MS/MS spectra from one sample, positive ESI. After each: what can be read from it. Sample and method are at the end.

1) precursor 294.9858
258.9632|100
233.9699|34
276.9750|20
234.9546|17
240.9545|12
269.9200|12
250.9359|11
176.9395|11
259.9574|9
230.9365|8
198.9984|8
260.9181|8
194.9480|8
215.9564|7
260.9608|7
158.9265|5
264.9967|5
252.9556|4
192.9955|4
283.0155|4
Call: Likely inorganic or metal-containing ion. Retention 0.3 min.

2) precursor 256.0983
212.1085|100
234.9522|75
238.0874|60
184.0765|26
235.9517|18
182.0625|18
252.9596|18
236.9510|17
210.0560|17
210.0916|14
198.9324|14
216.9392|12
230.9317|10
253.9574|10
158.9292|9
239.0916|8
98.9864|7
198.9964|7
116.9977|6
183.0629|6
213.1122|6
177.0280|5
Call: Losses from the precursor: H2O to 238.0874, CO2 to 212.1085, CH2O2 to 210.0916, C2H6O to 210.0560. Retention 2.2 min.

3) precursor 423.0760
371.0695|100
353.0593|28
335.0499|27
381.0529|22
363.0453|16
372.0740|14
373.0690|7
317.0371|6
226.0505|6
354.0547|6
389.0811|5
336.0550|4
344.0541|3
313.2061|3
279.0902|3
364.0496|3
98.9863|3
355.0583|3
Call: Reads as iron adduct ion (FeC18H23O8+). Retention 2.6 min.

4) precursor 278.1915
234.9520|100
191.0865|66 (C15H11+ (C5H13N lost))
233.1347|52 (C18H17+ (C2H7N lost))
117.0708|40 (C9H9+)
252.9644|29
278.1913|23 (C20H24N+ (precursor))
205.1029|21 (C16H13+ (C4H11N lost))
91.0531|20 (C7H7+)
218.1088|20
155.0864|18 (C12H11+)
129.0708|18 (C10H9+)
179.0885|17
216.9423|16
235.9506|14
105.0696|13 (C8H9+)
203.0857|12
141.0709|11 (C11H9+)
236.9467|11
178.0781|11
204.0934|10
192.0935|10
193.1061|9
Call: The ion is C20H24N+. Likely class: Dibenzocycloheptenes. Retention 4.9 min.

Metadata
Source: Homo sapiens
Acquired on: impact
Method: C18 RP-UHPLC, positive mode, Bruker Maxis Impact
Run type: standard
Study: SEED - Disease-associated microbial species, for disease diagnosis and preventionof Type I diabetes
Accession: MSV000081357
